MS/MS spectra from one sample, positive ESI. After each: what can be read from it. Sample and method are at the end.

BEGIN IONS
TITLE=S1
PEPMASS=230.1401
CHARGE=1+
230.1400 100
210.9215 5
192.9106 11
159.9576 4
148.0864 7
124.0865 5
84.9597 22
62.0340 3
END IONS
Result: Tentative composition C12H16N5+. This scan alone may not settle the call. Retention 5.7 min.

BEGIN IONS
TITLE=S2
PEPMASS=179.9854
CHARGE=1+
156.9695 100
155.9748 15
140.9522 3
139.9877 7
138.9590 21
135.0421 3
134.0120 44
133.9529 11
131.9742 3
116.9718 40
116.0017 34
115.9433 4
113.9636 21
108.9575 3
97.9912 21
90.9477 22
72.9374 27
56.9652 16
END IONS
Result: Likely iron adduct ion: FeC5H6N3O+. Estimated probability 0.94. Retention 6.0 min.

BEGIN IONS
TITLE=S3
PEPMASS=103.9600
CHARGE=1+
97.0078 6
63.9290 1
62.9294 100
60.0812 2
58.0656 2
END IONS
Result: Likely inorganic or metal-containing ion. Estimated probability 0.80. Retention 6.0 min.

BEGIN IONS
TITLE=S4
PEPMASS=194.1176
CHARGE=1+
194.1173 100 C11H16NO2+ precursor
149.0602 1
148.9768 5
139.1115 9 C9H15O+ (C2HNO lost)
136.0476 2
135.0439 67 C8H7O2+ (C3H9N lost)
130.9889 2
130.9662 4
129.9788 2
112.9780 2
111.9683 6
90.9035 1
71.9520 8
64.9777 2
58.0655 20 C3H8N+
57.0704 1
55.9046 1
END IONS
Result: Ion C11H16NO2+, likely [M]+ of C11H16NO2; structure open. Estimated probability 0.78. Retention 6.1 min.
Chance of each structure for C11H16NO2 [M]+: (4-carboxyphenyl)methyl-trimethylazanium, C[N+](C)(C)Cc1ccc(C(=O)O)cc1, p=0.48 | (3-carboxyphenyl)methyl-trimethylazanium, C[N+](C)(C)Cc1cccc(C(=O)O)c1, p=0.03 | something else, p=0.49

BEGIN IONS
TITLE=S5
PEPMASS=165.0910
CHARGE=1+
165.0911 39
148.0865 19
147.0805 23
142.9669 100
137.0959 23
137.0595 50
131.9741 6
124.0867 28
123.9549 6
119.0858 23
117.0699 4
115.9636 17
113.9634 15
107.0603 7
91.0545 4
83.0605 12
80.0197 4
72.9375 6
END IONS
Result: Ion C10H13O2+, likely [M+H]+ of C10H12O2; structure open. Some main peaks are unassigned, so the spectrum may be mixed. Retention 6.1 min.

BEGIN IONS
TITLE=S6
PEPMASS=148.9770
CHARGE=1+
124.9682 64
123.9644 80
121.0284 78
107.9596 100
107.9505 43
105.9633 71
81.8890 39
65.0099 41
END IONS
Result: Likely inorganic or metal-containing ion. Estimated probability 0.80. Retention 6.1 min.

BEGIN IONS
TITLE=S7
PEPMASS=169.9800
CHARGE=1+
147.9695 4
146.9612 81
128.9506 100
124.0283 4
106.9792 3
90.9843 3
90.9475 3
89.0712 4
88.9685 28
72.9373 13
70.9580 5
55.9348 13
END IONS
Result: Likely inorganic or metal-containing ion. Estimated probability 0.80. Retention 6.1 min.

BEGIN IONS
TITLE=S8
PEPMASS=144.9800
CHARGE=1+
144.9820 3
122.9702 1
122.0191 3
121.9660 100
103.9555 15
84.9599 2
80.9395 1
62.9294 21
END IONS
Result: Likely inorganic or metal-containing ion. This scan alone may not settle the call. Estimated probability 0.78. Retention 6.2 min.

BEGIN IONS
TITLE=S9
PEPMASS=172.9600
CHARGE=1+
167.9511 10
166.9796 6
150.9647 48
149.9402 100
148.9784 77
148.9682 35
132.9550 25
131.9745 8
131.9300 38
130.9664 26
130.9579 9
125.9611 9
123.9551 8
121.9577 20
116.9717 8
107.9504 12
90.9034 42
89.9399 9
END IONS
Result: Likely inorganic or metal-containing ion. Estimated probability 0.80. Retention 6.2 min.

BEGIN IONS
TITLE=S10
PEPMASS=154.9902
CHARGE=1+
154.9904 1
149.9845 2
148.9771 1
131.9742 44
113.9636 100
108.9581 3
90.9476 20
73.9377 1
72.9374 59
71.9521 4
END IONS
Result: Likely inorganic or metal-containing ion. Estimated probability 0.80. Retention 6.2 min.

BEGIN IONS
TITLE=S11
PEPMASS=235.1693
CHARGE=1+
235.1689 100 C15H23O2+ precursor
179.1064 35 C11H15O2+ (C4H8 lost)
147.0223 5
103.1019 4
63.9109 3
57.0703 19 C4H9+
52.9027 4
END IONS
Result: Tentatively 3,5-Ditert-butyl-4-hydroxybenzaldehyde, CC(C)(C)c1cc(C=O)cc(C(C)(C)C)c1O (C15H22O2, [M+H]+). Estimated probability 0.52. Retention 6.3 min.
Chance of each structure for C15H22O2 [M+H]+: 3,5-Ditert-butyl-4-hydroxybenzaldehyde, CC(C)(C)c1cc(C=O)cc(C(C)(C)C)c1O, p=0.52 | 3,5-Di-tert-butylsalicylaldehyde, CC(C)(C)c1cc(C=O)c(O)c(C(C)(C)C)c1, p=0.05 | something else, p=0.43

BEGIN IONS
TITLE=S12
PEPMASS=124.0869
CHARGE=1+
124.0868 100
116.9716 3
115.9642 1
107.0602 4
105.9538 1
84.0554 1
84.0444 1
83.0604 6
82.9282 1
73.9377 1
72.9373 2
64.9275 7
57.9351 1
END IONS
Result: Tentative composition C6H10N3+. Retention 6.4 min.

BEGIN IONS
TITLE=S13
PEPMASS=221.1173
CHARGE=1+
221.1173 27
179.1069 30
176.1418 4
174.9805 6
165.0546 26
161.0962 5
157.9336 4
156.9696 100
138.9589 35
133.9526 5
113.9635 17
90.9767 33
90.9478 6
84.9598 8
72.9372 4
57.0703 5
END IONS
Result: Ion C13H17O3+, likely [M+H]+ of C13H16O3; structure open. Some main peaks are unassigned, so the spectrum may be mixed. Retention 6.4 min.

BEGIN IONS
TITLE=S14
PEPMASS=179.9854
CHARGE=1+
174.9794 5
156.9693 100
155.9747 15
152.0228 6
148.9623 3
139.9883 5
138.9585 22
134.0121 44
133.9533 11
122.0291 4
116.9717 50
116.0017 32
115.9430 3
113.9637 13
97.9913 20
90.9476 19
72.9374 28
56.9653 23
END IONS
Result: Likely iron adduct ion: FeC5H6N3O+. Estimated probability 0.94. Retention 6.5 min.

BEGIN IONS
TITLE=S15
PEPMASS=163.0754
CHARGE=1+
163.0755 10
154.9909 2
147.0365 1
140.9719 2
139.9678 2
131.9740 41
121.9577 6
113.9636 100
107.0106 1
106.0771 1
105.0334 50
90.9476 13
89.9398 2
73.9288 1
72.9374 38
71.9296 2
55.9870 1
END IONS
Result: Composition C10H11O2+; not identified further. Some main peaks are unassigned, so the spectrum may be mixed. Retention 6.5 min.

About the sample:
Mass spectrometer: Q Exactive
Study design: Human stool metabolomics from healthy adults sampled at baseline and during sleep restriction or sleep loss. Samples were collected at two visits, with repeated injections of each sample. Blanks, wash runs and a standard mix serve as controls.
Run type: blank
Method: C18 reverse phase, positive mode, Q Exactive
Study: ONR Primary - Stool
